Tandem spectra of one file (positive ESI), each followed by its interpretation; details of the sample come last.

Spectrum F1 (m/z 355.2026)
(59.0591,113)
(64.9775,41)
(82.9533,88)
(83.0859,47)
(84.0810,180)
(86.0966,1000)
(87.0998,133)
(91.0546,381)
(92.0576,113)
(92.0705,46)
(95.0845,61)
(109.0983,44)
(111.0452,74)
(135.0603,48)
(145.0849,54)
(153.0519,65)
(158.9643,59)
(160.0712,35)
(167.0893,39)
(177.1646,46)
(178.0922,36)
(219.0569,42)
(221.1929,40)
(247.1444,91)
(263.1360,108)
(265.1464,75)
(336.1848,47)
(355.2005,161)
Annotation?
Small ions: 95.0845 C7H11+, 91.0546 C7H7+, 86.0966 C5H12N+, 84.0810 C5H10N+. No confident formula. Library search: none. Eluted at 1215 s.

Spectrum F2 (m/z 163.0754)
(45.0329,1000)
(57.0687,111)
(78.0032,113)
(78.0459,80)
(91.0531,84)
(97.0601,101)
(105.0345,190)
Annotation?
Peaks explained: 91.0531 C7H7+, 45.0329 C2H5O+. Ion C10H11O2+, likely [M+H]+ of C10H10O2; structure open. Eluted at 1024 s.
Candidates for C10H10O2 [M+H]+, with the chance of each: Benzoylacetone, CC(=O)CC(=O)c1ccccc1, p=18%; Allyl benzoate, C=CCOC(=O)c1ccccc1, p=14%; cyclopropyl benzoate, O=C(OC1CC1)c1ccccc1, p=4%; something else, p=64%

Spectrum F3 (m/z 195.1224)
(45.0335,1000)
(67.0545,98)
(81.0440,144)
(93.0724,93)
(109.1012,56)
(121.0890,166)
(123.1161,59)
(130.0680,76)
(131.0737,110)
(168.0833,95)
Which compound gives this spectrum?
Fragments: 67.0545 C5H7+, 45.0335 C2H5O+. Tentative composition C8H19O5+. Eluted at 1606 s.

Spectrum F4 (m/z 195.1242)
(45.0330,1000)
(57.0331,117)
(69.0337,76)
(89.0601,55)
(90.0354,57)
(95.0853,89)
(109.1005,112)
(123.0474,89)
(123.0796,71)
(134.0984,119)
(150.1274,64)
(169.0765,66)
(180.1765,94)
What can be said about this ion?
Small ions: 150.1274 C10H16N+, 89.0601 C4H9O2+, 45.0330 C2H5O+. Candidate ion formulas, none certain: C9H15N4O+ (score 0.13, explains 57%). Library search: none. Eluted at 1645 s.

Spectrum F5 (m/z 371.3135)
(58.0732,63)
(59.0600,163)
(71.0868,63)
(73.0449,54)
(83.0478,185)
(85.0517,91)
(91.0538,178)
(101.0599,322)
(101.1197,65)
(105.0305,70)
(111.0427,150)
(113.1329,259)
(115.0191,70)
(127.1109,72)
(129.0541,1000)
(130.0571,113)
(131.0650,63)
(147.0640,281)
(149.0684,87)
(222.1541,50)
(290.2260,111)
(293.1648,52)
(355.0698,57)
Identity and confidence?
Ion formula C22H43O4+; adduct and structure open. A better scan would help confirm this. Eluted at 1239 s.

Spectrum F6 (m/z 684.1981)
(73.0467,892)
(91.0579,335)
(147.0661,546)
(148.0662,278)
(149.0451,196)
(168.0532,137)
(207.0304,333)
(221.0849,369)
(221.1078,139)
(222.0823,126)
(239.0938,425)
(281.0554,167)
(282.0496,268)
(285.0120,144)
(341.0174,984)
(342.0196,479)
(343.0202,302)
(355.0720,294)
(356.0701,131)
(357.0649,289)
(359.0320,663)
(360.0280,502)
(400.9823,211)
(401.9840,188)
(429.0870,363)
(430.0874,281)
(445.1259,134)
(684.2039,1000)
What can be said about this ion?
Likely siloxane background ion. Eluted at 1080 s.

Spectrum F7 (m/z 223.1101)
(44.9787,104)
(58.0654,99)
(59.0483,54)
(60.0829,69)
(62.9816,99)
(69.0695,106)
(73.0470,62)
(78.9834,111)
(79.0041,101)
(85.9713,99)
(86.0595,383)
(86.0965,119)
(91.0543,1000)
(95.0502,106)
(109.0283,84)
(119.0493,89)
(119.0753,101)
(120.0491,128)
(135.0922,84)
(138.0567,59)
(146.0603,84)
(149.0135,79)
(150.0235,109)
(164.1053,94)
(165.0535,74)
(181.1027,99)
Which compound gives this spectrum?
Small ions: 91.0543 C7H7+, 86.0965 C5H12N+, 86.0595 C4H8NO+, 69.0695 C5H9+, 59.0483 C3H7O+, 58.0654 C3H8N+. Candidate ion formulas, none certain: C8H19N2O3S+ (score 0.19, explains 57%). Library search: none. Eluted at 1664 s.

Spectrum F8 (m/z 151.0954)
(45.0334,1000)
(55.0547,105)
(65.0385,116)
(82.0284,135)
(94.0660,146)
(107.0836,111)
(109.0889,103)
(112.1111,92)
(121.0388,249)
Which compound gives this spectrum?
Small ions: 112.1111 C7H14N+, 45.0334 C2H5O+. Candidate ion formulas, none certain: C6H15O4+ (score 0.26, explains 43%). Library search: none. Eluted at 1174 s.

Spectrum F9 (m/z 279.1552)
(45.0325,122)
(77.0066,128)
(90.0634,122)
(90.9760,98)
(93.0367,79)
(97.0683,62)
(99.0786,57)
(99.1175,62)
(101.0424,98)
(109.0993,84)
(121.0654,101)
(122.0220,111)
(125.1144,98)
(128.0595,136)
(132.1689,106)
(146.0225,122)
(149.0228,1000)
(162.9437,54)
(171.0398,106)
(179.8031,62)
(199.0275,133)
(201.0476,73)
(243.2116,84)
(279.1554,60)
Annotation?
Small ions: 45.0325 C2H5O+. No confident formula. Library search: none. Eluted at 900 s.

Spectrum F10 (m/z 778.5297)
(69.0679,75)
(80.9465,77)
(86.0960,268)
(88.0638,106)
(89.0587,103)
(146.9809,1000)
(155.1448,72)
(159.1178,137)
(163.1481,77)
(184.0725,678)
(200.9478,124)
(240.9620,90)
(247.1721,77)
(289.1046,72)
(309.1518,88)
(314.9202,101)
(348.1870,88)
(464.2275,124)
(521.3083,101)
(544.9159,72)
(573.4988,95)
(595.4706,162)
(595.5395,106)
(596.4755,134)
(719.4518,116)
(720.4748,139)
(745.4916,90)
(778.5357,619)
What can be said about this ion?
Ion C42H78NNaO8P+, likely [M+Na]+ of C42H78NO8P; structure open. Likely class: Glycerophospholipids. A better scan would help confirm this. Eluted at 945 s.

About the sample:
Organism or sample type: Nepenthes x ventrata
MS platform: Bruker Daltonics maXis series
Preparation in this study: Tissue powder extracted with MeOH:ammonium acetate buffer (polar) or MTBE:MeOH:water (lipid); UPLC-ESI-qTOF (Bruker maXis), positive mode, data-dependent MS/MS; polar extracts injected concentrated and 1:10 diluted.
Treatment: untreated (no prey)
Method: diluted 1:10 injection, positive mode
Time: 72 h
Material: leaf blade
Extract: non-polar (MTBE)
Dataset: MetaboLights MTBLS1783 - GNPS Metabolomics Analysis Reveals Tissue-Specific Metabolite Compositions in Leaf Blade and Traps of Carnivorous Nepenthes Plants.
